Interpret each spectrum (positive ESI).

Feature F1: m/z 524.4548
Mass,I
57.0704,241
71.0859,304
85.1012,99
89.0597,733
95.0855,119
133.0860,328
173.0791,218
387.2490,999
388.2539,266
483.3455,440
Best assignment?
Ion formula probably C28H62NO7+. A better scan would help confirm this. Some main peaks are unassigned, so the spectrum may be mixed. RT = 5.4 min

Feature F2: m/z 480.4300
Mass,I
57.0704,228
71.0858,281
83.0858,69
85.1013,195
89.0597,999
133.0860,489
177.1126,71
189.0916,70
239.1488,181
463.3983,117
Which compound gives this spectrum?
Small ions: 89.0597 C4H9O2+, 85.1013 C6H13+, 83.0858 C6H11+, 71.0858 C5H11+, 57.0704 C4H9+. Possible markers: 89.0597 (polyethylene glycol unit). Formula: undetermined. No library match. RT = 5.4 min

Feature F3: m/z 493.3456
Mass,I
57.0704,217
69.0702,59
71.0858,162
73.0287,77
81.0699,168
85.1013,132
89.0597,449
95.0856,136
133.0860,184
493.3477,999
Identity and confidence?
Small ions: 95.0856 C7H11+, 89.0597 C4H9O2+, 85.1013 C6H13+, 81.0699 C6H9+, 73.0287 C3H5O2+, 71.0858 C5H11+, 69.0702 C5H9+, 57.0704 C4H9+. Possible markers: 89.0597 (polyethylene glycol unit). Formula: undetermined. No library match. RT = 5.5 min

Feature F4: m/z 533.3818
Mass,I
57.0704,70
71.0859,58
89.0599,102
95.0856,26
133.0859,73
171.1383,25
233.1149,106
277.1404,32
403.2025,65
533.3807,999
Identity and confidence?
C30H54NaO6+; most likely C30H54O6 as [M+Na]+. No structure assigned. A better scan would help confirm this. RT = 5.5 min.
Assigned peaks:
- m/z 533.3807 C30H54NaO6+ (precursor)
- m/z 277.1404 C14H22NaO4+
- m/z 233.1149 C12H18NaO3+
- m/z 171.1383 C10H19O2+
- m/z 95.0856 C7H11+
- m/z 71.0859 C5H11+
- m/z 57.0704 C4H9+

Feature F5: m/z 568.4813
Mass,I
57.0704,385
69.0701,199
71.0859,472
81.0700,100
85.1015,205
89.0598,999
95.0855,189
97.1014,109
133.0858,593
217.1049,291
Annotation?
[M+NH4]+ of C30H62O8; a weak lead is CCCCCCCCCCCCCCCCOCCOCCOCCOCCOCCOCCOCCO or something close to it. Likely class: Organooxygen compounds. RT = 5.4 min.
Candidates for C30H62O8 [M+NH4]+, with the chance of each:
- 0.62 CCCCCCCCCCCCCCCCOCCOCCOCCOCCOCCOCCOCCO
- 0.38 other
Assigned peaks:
- m/z 97.1014 C7H13+
- m/z 95.0855 C7H11+
- m/z 85.1015 C6H13+
- m/z 81.0700 C6H9+
- m/z 71.0859 C5H11+
- m/z 69.0701 C5H9+
- m/z 57.0704 C4H9+

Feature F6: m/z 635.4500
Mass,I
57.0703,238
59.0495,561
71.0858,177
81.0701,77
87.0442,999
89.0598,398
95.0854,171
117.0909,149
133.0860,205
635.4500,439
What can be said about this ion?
Small ions: 95.0854 C7H11+, 89.0598 C4H9O2+, 87.0442 C4H7O2+, 81.0701 C6H9+, 71.0858 C5H11+, 59.0495 C3H7O+, 57.0703 C4H9+. Possible markers: 89.0598 (polyethylene glycol unit). Tentative formulas, best first: C37H63O8+ 0.48; C35H64NaO8+ 0.27. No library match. RT = 5.5 min

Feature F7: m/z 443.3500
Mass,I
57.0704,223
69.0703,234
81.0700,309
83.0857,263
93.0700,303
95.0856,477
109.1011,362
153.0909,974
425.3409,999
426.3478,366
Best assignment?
C29H47O3+; most likely C29H46O3 as [M+H]+. No structure assigned. RT = 5.4 min.
Candidates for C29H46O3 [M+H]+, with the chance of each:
- 0.24 7-Oxocholesteryl acetate, CC(=O)OC1CCC2(C)C(=CC(=O)C3C2CCC2(C)C(C(C)CCCC(C)C)CCC32)C1
- 0.04 CC(=O)C1(O)CCC2(C)C(=CC(=O)C3C2CCC2(C)C(C(C)CCCC(C)C)CCC32)C1
- 0.72 other
Assigned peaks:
- m/z 426.3478 C29H46O2+•
- m/z 425.3409 C29H45O2+ (H2O lost)
- m/z 153.0909 C9H13O2+
- m/z 109.1011 C8H13+
- m/z 95.0856 C7H11+
- m/z 93.0700 C7H9+
- m/z 83.0857 C6H11+
- m/z 81.0700 C6H9+
- m/z 69.0703 C5H9+
- m/z 57.0704 C4H9+

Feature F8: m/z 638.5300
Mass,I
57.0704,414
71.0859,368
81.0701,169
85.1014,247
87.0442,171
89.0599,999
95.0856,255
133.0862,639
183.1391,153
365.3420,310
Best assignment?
Small ions: 133.0862 C6H13O3+, 95.0856 C7H11+, 89.0599 C4H9O2+, 87.0442 C4H7O2+, 85.1014 C6H13+, 81.0701 C6H9+, 71.0859 C5H11+, 57.0704 C4H9+. Possible markers: 133.0862 (polyethylene glycol unit), 89.0599 (polyethylene glycol unit). Formula: undetermined. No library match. RT = 5.4 min

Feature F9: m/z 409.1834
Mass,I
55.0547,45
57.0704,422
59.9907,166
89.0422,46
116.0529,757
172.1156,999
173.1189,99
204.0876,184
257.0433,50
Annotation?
Ion formula probably C16H34KO9+. Another ion of the same compound would help confirm this. Some main peaks are unassigned, so the spectrum may be mixed. RT = 5.4 min

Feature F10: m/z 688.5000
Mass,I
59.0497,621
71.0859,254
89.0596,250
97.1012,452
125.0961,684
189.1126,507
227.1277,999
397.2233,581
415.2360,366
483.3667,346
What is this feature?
Ion formula probably C37H70NO10+. RT = 5.5 min.
Assigned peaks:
- m/z 483.3667 C28H51O6+
- m/z 227.1277 C12H19O4+
- m/z 189.1126 C9H17O4+
- m/z 125.0961 C8H13O+
- m/z 97.1012 C7H13+
- m/z 71.0859 C5H11+
- m/z 59.0497 C3H7O+

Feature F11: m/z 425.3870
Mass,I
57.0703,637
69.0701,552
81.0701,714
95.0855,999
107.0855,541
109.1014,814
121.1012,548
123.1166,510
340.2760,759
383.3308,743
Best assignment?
Small ions: 123.1166 C9H15+, 109.1014 C8H13+, 107.0855 C8H11+, 95.0855 C7H11+, 81.0701 C6H9+, 69.0701 C5H9+, 57.0703 C4H9+. Formula: undetermined. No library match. RT = 5.4 min

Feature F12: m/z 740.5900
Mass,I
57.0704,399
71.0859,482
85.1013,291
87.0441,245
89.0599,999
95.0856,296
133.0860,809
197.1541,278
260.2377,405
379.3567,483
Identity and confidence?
Small ions: 95.0856 C7H11+, 89.0599 C4H9O2+, 87.0441 C4H7O2+, 85.1013 C6H13+, 71.0859 C5H11+, 57.0704 C4H9+. Possible markers: 89.0599 (polyethylene glycol unit). Formula: undetermined. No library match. RT = 5.5 min

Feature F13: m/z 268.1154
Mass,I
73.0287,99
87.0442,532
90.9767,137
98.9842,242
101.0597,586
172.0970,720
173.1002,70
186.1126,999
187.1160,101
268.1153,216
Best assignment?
C11H19NNaO5+; most likely C11H19NO5 as [M+Na]+. No structure assigned. Likely class: Carboxylic acids and derivatives. Another ion of the same compound would help confirm this. RT = 5.4 min.
Assigned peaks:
- m/z 268.1153 C11H19NNaO5+ (precursor)
- m/z 186.1126 C9H16NO3+ (C2H3NaO2 lost)
- m/z 172.0970 C8H14NO3+ (C3H5NaO2 lost)
- m/z 101.0597 C5H9O2+ (C6H10NNaO3 lost)
- m/z 87.0442 C4H7O2+ (C7H12NNaO3 lost)
- m/z 73.0287 C3H5O2+ (C8H14NNaO3 lost)

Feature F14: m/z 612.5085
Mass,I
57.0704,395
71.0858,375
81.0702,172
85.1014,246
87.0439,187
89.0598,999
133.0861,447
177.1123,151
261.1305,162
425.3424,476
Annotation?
C32H70NO9+; most likely C32H66O9 as [M+NH4]+. No structure assigned. RT = 5.4 min.
Candidates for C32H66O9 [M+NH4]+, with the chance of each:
- 0.47 CCCCCCCCCCCCCCCCOCCOCCOCCOCCOCCOCCOCCOCCO
- 0.53 other
Assigned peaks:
- m/z 87.0439 C4H7O2+
- m/z 85.1014 C6H13+
- m/z 81.0702 C6H9+
- m/z 71.0858 C5H11+
- m/z 57.0704 C4H9+

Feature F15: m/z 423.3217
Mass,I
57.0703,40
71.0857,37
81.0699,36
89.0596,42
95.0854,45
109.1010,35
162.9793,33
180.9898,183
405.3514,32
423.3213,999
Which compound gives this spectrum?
Small ions: 109.1010 C8H13+, 95.0854 C7H11+, 89.0596 C4H9O2+, 81.0699 C6H9+, 71.0857 C5H11+, 57.0703 C4H9+. Possible markers: 89.0596 (polyethylene glycol unit). Formula: undetermined. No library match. RT = 5.5 min

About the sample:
Species: Homo sapiens
Mass spectrometer: Q Exactive
Time: day 5
Extract: ethanol-water (9:1)
Material: arm skin swab
Method: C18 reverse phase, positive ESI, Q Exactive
